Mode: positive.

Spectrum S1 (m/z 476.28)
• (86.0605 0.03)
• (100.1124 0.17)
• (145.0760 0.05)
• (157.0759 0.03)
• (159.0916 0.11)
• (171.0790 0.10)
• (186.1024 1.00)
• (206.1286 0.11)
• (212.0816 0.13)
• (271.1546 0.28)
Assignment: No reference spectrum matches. Formula: undetermined. Fragments with one fitting formula: 159.0916 C10H11N2+, 100.1124 C6H14N+. Elutes at 208 s.

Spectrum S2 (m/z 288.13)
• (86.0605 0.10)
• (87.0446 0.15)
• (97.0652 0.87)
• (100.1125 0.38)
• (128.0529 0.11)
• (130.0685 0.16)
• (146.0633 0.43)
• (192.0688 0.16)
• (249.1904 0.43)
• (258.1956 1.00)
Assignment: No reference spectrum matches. Formula: undetermined. Fragments with one fitting formula: 87.0446 C4H7O2+, 86.0605 C4H8NO+. Elutes at 200 s.

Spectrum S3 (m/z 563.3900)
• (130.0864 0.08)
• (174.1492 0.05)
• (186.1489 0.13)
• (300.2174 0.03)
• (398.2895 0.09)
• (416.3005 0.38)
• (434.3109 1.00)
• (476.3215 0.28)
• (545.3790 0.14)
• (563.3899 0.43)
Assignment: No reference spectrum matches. Formula: undetermined. Elutes at 210 s.

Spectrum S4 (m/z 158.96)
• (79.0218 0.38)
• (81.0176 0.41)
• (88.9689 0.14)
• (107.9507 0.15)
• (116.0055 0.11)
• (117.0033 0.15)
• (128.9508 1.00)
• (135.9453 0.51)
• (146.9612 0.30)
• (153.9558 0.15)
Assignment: Likely inorganic or metal-containing ion. (p = 0.80). Elutes at 208 s.

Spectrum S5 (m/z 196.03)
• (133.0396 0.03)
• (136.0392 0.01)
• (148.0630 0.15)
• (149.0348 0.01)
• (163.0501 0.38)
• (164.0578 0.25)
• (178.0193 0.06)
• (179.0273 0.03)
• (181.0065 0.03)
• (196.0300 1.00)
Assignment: Likely calcium adduct ion: CaC2H12N4O2S+. (p = 0.52). Elutes at 213 s.

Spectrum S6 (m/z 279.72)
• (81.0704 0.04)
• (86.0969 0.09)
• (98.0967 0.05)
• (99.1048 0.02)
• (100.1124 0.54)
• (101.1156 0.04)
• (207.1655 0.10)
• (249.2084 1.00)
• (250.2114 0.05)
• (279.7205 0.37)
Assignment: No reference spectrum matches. Formula: undetermined. Elutes at 216 s.

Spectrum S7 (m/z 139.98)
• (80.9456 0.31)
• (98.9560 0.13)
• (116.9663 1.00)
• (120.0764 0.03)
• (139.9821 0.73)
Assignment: Likely inorganic or metal-containing ion. (p = 0.80). Elutes at 217 s.

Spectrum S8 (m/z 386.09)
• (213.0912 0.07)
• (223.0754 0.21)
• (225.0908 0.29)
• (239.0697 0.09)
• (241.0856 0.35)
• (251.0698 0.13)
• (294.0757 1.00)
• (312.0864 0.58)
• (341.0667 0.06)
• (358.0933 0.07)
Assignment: Likely metal adduct ion. (p = 0.66). Elutes at 203 s.

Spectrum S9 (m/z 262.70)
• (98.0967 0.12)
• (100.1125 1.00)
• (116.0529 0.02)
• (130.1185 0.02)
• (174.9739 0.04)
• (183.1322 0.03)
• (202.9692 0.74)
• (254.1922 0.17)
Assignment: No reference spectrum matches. Formula: undetermined. Elutes at 202 s.

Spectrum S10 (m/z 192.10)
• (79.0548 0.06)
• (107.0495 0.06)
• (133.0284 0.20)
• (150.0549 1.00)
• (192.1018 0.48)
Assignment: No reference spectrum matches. Formula: undetermined. Fragments with one fitting formula: 79.0548 C6H7+. Elutes at 219 s.

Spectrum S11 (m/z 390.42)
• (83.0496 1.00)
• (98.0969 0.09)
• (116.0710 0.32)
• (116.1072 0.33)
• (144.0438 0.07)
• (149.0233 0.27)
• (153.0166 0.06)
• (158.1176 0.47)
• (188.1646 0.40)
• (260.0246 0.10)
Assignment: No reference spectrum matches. Formula: undetermined. Fragments with one fitting formula: 116.0710 C5H10NO2+, 98.0969 C6H12N+, 83.0496 C5H7O+. Elutes at 218 s.

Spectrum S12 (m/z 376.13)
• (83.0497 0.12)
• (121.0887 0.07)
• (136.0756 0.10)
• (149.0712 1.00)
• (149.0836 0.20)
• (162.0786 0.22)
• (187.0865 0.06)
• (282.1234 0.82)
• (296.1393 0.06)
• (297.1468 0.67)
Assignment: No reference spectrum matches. Formula: undetermined. Fragments with one fitting formula: 83.0497 C5H7O+. Elutes at 207 s.

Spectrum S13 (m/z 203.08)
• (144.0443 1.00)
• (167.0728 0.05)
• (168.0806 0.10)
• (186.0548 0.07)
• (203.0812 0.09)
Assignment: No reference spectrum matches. Formula: undetermined. Elutes at 216 s.

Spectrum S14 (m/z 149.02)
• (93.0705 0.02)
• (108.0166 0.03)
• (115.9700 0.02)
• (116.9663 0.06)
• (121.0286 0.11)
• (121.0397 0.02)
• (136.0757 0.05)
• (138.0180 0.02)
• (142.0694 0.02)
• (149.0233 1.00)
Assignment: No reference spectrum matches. Formula: undetermined. Elutes at 203 s.

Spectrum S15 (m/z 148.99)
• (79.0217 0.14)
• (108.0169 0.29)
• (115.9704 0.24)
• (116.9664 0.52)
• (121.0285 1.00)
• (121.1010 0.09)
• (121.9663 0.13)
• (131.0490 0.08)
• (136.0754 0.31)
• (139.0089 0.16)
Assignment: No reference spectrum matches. Formula: undetermined. Elutes at 205 s.

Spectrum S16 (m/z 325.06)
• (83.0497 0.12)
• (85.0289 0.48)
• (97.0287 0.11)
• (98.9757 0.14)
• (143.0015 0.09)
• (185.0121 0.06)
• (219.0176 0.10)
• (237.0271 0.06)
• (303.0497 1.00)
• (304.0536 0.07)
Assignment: Likely metal adduct ion. (p = 0.55). Elutes at 201 s.

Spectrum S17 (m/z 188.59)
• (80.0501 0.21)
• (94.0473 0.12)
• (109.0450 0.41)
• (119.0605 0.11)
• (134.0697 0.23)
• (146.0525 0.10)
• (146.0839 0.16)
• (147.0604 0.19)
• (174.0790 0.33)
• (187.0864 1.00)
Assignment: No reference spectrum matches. Formula: undetermined. Elutes at 213 s.

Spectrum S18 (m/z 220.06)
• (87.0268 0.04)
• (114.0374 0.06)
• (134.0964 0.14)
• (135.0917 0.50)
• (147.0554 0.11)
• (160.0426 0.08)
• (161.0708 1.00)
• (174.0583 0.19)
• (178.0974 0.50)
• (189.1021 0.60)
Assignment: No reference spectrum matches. Formula: undetermined. Elutes at 220 s.

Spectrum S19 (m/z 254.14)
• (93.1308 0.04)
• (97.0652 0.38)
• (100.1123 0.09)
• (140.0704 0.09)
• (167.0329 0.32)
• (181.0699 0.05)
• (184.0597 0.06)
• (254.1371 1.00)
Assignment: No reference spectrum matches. Formula: undetermined. Fragments with one fitting formula: 100.1123 C6H14N+, 97.0652 C6H9O+. Elutes at 214 s.

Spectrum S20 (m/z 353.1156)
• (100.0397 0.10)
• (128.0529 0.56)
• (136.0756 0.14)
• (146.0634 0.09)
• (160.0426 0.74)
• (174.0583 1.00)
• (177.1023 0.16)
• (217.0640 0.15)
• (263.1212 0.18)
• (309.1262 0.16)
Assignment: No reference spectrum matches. Formula: undetermined. Fragments with one fitting formula: 100.0397 C4H6NO2+. Elutes at 209 s.

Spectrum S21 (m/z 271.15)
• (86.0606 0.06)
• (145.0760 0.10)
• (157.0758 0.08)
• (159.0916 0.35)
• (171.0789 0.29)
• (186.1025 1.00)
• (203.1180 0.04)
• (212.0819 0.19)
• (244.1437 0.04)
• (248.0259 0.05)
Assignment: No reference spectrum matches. Formula: undetermined. Elutes at 209 s.

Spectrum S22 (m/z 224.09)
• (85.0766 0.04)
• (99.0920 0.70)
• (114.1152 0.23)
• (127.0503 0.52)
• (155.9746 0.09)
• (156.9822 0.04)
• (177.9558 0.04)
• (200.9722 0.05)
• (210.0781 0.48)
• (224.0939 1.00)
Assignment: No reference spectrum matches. Formula: undetermined. Fragments with one fitting formula: 85.0766 C4H9N2+. Elutes at 206 s.

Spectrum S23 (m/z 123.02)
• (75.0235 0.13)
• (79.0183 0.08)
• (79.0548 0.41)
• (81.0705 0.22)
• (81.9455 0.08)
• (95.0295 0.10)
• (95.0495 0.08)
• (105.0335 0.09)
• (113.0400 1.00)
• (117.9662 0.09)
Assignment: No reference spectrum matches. Formula: undetermined. Fragments with one fitting formula: 79.0183 C5H3O+. Elutes at 221 s.

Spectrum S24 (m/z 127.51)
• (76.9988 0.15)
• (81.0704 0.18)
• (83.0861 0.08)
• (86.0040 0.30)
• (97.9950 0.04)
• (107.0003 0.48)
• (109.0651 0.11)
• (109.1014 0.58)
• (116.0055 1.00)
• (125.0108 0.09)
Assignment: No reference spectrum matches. Formula: undetermined. Elutes at 201 s.

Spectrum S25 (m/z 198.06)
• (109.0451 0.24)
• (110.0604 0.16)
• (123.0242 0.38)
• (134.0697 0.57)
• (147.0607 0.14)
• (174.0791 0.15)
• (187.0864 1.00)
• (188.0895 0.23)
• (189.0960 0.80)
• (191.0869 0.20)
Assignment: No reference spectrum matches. Formula: undetermined. Fragments with one fitting formula: 110.0604 C6H8NO+. Elutes at 213 s.

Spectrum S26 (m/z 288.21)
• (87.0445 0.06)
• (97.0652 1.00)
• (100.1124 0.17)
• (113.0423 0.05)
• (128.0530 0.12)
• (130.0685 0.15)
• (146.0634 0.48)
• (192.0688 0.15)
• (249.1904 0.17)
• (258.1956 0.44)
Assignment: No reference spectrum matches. Formula: undetermined. Fragments with one fitting formula: 100.1124 C6H14N+, 97.0652 C6H9O+, 87.0445 C4H7O2+. Elutes at 198 s.

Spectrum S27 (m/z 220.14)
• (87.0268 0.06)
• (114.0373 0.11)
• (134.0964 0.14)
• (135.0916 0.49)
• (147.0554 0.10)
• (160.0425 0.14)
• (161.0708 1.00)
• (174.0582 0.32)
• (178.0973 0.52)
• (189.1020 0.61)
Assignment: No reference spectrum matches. Formula: undetermined. Elutes at 220 s.

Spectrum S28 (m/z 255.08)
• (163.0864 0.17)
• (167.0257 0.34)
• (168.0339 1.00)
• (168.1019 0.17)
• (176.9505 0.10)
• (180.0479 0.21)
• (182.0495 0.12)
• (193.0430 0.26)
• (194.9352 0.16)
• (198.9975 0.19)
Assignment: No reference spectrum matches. Formula: undetermined. Elutes at 201 s.

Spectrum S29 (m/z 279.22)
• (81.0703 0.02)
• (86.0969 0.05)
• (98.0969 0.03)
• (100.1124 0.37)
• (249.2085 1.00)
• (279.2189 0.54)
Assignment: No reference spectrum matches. Formula: undetermined. Fragments with one fitting formula: 100.1124 C6H14N+, 86.0969 C5H12N+. Elutes at 216 s.

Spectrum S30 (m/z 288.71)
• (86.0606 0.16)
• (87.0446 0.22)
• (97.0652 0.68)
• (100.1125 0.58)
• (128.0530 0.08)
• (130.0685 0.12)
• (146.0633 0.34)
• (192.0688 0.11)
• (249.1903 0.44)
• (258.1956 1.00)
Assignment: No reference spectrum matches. Formula: undetermined. Fragments with one fitting formula: 87.0446 C4H7O2+, 86.0606 C4H8NO+. Elutes at 200 s.

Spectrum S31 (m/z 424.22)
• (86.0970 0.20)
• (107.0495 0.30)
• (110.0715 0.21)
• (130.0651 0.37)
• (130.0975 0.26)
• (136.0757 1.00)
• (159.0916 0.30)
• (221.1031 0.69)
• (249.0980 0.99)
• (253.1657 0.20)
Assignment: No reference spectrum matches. Formula: undetermined. Fragments with one fitting formula: 159.0916 C10H11N2+, 130.0651 C9H8N+, 107.0495 C7H7O+, 86.0970 C5H12N+. Elutes at 222 s.

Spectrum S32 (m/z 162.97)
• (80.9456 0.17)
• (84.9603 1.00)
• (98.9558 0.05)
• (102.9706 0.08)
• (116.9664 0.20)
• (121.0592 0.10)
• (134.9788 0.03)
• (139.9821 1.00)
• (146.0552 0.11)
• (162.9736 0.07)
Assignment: Likely inorganic or metal-containing ion. (p = 0.80). Elutes at 213 s.

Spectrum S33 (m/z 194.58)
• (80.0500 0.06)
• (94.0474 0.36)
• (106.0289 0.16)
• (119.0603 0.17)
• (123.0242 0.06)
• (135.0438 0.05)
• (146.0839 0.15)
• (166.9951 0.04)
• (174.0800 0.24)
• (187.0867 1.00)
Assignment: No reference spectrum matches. Formula: undetermined. Elutes at 205 s.

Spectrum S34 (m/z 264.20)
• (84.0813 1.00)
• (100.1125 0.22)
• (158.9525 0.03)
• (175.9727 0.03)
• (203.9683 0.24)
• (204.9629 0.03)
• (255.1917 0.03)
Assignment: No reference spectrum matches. Formula: undetermined. Fragments with one fitting formula: 100.1125 C6H14N+. Elutes at 202 s.

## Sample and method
MS platform: Q Exactive
This injection: dose: 10 uM; material: mixture of 137 standard compounds; method: Q Exactive; run type: standard
Study: 137 Standarts QE No Background
